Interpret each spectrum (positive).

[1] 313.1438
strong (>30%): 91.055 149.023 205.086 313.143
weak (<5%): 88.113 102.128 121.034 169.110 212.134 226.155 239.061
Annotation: Likely Benzyl butyl phthalate, CCCCOC(=O)c1ccccc1C(=O)OCc1ccccc1 or a close isomer (C19H20O4, [M+H]+). Class: Benzene and substituted derivatives. RT = 514 s.
Structure candidates for C19H20O4 [M+H]+, most likely first: Benzyl butyl phthalate, CCCCOC(=O)c1ccccc1C(=O)OCc1ccccc1 (0.45) | not listed (0.55)
Peaks: 91.055 C7H7+ | 149.023 C8H5O3+ (C11H16O lost) | 205.086 C12H13O3+ (C7H8O lost) | 313.143 precursor

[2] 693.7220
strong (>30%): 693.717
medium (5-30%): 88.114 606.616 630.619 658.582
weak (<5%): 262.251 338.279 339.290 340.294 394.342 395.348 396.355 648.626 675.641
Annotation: Reads as inorganic or metal-containing ion. A better scan would help confirm this. RT = 514 s

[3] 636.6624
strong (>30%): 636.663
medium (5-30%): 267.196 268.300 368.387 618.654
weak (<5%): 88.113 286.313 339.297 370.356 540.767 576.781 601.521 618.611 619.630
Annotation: Tentatively N-[(2S,3R)-3-hydroxyoctadecan-2-yl]tetracosanamide, CCCCCCCCCCCCCCCCCCCCCCCC(=O)NC(C)C(O)CCCCCCCCCCCCCCC or a related isomer (C42H85NO2, [M+H]+). RT = 559 s.
Structure candidates for C42H85NO2 [M+H]+, most likely first: N-[(2S,3R)-3-hydroxyoctadecan-2-yl]tetracosanamide, CCCCCCCCCCCCCCCCCCCCCCCC(=O)NC(C)C(O)CCCCCCCCCCCCCCC (0.51) | N-(1-hydroxyoctadecan-2-yl)tetracosanamide, CCCCCCCCCCCCCCCCCCCCCCCC(=O)NC(CO)CCCCCCCCCCCCCCCC (0.05) | not listed (0.44)
Peaks: 268.300 C18H38N+ | 368.387 C24H50NO+ | 618.654 C42H84NO+ (H2O lost) | 636.663 precursor

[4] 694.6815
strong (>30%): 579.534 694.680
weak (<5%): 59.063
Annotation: Reads as inorganic or metal-containing ion. RT = 522 s

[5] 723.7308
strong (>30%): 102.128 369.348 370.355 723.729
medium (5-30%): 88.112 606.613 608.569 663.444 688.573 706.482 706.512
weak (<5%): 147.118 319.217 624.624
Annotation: Tentative formulas, best first: C46H95N2O3+ 0.33. Small ions: 102.128 C6H16N+, 88.112 C5H14N+. RT = 510 s

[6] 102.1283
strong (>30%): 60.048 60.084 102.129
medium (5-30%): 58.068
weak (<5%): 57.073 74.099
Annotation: Best ion formula, uncertain: C6H16N+. RT = 495 s

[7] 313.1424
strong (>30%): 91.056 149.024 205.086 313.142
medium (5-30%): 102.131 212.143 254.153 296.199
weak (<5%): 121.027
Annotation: Likely Benzyl butyl phthalate, CCCCOC(=O)c1ccccc1C(=O)OCc1ccccc1 or a close isomer (C19H20O4, [M+H]+). Class: Benzene and substituted derivatives. A better scan would help confirm this. RT = 455 s.
Structure candidates for C19H20O4 [M+H]+, most likely first: Benzyl butyl phthalate, CCCCOC(=O)c1ccccc1C(=O)OCc1ccccc1 (0.80) | not listed (0.20)
Peaks: 149.024 C8H5O3+ (C11H16O lost) | 205.086 C12H13O3+ (C7H8O lost) | 313.142 precursor

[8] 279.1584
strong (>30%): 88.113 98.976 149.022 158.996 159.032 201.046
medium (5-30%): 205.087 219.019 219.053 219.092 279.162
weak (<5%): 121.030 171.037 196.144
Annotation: Probably not a sample metabolite as such: calcium adduct ion, CaC10H27N2O4+. RT = 526 s

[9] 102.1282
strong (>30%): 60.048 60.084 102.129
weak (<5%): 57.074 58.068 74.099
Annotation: Best ion formula, uncertain: C6H16N+. RT = 452 s

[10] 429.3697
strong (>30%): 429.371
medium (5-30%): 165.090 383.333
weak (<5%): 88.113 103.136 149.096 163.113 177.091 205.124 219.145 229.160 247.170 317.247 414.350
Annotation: Ion formula C29H49O2+; adduct and structure open. A better scan would help confirm this. RT = 473 s

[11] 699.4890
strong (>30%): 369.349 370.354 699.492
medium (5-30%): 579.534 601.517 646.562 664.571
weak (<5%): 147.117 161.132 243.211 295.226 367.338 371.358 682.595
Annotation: Best ion formula, uncertain: C37H73NaO8P+. Class: Glycerophospholipids. RT = 522 s.
Peaks: 579.534 C35H72NaO4+ (C2HO4P lost) | 601.517 C37H70NaO4+ (H3PO4 lost) | 699.492 precursor

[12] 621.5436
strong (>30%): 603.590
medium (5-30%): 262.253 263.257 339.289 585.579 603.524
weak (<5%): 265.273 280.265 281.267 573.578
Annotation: Best ion formula, uncertain: C39H73O5+. Some main peaks are unassigned, so the spectrum may be mixed. RT = 483 s

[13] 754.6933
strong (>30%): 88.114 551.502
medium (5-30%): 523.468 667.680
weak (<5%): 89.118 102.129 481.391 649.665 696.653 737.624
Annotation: Best ion formula, uncertain: C46H92NO6+. RT = 548 s.
Peaks: 551.502 C35H67O4+

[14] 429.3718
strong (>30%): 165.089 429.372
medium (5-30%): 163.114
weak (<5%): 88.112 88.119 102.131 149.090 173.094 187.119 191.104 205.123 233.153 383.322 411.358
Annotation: Best ion formula, uncertain: C29H49O2+. RT = 450 s

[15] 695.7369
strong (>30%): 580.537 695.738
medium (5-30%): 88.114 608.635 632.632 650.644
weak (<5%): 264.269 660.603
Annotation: Reads as inorganic or metal-containing ion. RT = 535 s

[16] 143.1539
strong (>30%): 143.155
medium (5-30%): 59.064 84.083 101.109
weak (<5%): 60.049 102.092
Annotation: Best ion formula, uncertain: C8H19N2+. This spectrum alone may not be enough to confirm it. RT = 470 s

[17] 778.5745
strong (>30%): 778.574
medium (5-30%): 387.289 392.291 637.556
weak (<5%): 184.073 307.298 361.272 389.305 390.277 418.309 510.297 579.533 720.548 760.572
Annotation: A weak lead: PE O-40:6, C45H80NO7P, [M+H]+. RT = 432 s.
Peaks: 184.073 C5H15NO4P+ | 361.272 C23H37O3+ | 387.289 C25H39O3+ | 389.305 C25H41O3+ | 392.291 C20H43NO4P+ | 510.297 C27H45NO6P+ | 579.533 C37H71O4+ (C8H10NO3P lost) | 637.556 C43H73O3+ (C2H8NO4P lost) | 778.574 precursor

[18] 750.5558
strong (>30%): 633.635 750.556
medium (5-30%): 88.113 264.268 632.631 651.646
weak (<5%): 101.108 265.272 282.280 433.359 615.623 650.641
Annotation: Small ions: 101.108 C5H13N2+, 88.113 C5H14N+. RT = 531 s

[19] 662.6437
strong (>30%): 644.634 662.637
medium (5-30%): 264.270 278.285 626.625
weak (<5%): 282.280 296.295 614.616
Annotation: A weak lead: Cer 43:2;O2, C43H83NO3, [M+H]+. RT = 517 s.
Peaks: 264.270 C18H34N+ | 278.285 C19H36N+ | 296.295 C19H38NO+ | 626.625 C43H80NO+ (2 H2O lost) | 644.634 C43H82NO2+ (H2O lost) | 662.637 precursor

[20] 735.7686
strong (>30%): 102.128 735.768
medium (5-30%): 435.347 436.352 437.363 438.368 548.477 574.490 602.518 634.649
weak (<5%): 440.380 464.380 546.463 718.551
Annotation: Tentative formulas, best first: C48H99N2O2+ 0.09. Small ions: 102.128 C6H16N+. RT = 537 s

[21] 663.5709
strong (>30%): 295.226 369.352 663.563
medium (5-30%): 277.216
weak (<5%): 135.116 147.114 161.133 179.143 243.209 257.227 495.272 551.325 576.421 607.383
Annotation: Tentative formulas, best first: C45H75O3+ 0.63. If right, neutral C45H74O3, [M+H]+. Under C45H75O3+: fragment formulas: 369.352 C27H45+, 295.226 C18H31O3+, 277.216 C18H29O2+. RT = 565 s

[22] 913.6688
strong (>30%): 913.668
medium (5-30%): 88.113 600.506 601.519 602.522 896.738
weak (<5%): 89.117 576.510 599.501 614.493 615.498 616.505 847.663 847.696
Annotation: Best ion formula, uncertain: C57H94KO6+. RT = 582 s.
Peaks: 599.501 C39H67O4+ | 600.506 C41H69K+• | 601.519 C39H69O4+ | 602.522 C41H71K+• | 913.668 precursor

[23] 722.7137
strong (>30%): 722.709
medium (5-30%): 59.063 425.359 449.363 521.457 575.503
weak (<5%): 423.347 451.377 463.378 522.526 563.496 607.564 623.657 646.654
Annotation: Unknown. RT = 545 s

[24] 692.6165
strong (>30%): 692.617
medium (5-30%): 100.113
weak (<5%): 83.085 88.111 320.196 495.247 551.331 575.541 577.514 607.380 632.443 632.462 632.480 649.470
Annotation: Best ion formula, uncertain: C43H82NO5+. A better scan would help confirm this. RT = 454 s.
Structure candidates for C43H81NO5 [M+H]+, most likely first: CCCCCCCC(=CC(=O)OCCCCCCN(CCCO)CCCCCCOC(=O)C=C(CCCC)CCCCCCC)CCCC (0.18) | CCCCCCCCC(=CC(=O)OCCCCCCN(CCCO)CCCCCCOC(=O)C=C(CCC)CCCCCCCC)CCC (0.06) | C#CCCCCCCCCCOC(=O)OCCCCN(CC)CCCCCCCC(=O)OC(CCCCCCCC)CCCCCCCC (0.06) | CCCCCCCCC(=CC(=O)OCCCCCN(CCCO)CCCCCOC(=O)C=C(CCCC)CCCCCCCC)CCCC (0.03) | not listed (0.67)
Peaks: 83.085 C6H11+ | 88.111 C5H14N+ | 100.113 C6H14N+ | 575.541 C38H71O3+ (C5H11NO2 lost) | 692.617 precursor

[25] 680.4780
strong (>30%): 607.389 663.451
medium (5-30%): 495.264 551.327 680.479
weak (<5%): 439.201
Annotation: Likely Tris(2,4-di-tert-butylphenyl)phosphate, CC(C)(C)c1ccc(OP(=O)(Oc2ccc(C(C)(C)C)cc2C(C)(C)C)Oc2ccc(C(C)(C)C)cc2C(C)(C)C)c(C(C)(C)C)c1 (C42H63O4P, [M+NH4]+). Class: Organic phosphoric acids and derivatives. RT = 453 s.
Structure candidates for C42H63O4P [M+NH4]+, most likely first: Tris(2,4-di-tert-butylphenyl)phosphate, CC(C)(C)c1ccc(OP(=O)(Oc2ccc(C(C)(C)C)cc2C(C)(C)C)Oc2ccc(C(C)(C)C)cc2C(C)(C)C)c(C(C)(C)C)c1 (0.73) | tris(3,5-ditert-butylphenyl) phosphate, CC(C)(C)c1cc(OP(=O)(Oc2cc(C(C)(C)C)cc(C(C)(C)C)c2)Oc2cc(C(C)(C)C)cc(C(C)(C)C)c2)cc(C(C)(C)C)c1 (0.04) | not listed (0.23)
Peaks: 439.201 C26H32O4P+ | 495.264 C30H40O4P+ (C12H27N lost) | 551.327 C34H48O4P+ (C8H19N lost) | 607.389 C38H56O4P+ (C4H11N lost) | 663.451 C42H64O4P+ (NH3 lost) | 680.479 precursor

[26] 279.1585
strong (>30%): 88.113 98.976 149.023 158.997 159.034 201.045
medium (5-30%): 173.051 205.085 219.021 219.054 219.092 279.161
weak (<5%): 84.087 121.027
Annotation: Probably not a sample metabolite as such: calcium adduct ion, CaC10H27N2O4+. RT = 450 s

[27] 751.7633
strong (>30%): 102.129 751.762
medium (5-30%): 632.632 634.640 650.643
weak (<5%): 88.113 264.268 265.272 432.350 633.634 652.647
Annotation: Tentative formulas, best first: C48H99N2O3+ 0.37. Small ions: 102.129 C6H16N+. RT = 533 s

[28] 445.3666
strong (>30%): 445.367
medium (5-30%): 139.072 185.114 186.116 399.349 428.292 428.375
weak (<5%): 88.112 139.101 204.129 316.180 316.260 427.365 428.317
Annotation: Best ion formula, uncertain: C29H49O3+. A better scan would help confirm this. RT = 509 s

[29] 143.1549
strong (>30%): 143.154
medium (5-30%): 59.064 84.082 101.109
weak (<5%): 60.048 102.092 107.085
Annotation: Best ion formula, uncertain: C8H19N2+. A better scan would help confirm this. RT = 508 s

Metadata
Organism or sample type: Homo sapiens
Treatment: peak exercise
Method: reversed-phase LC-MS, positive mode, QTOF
Material: plasma
Clinical group: scleroderma, low risk of PAH
Title: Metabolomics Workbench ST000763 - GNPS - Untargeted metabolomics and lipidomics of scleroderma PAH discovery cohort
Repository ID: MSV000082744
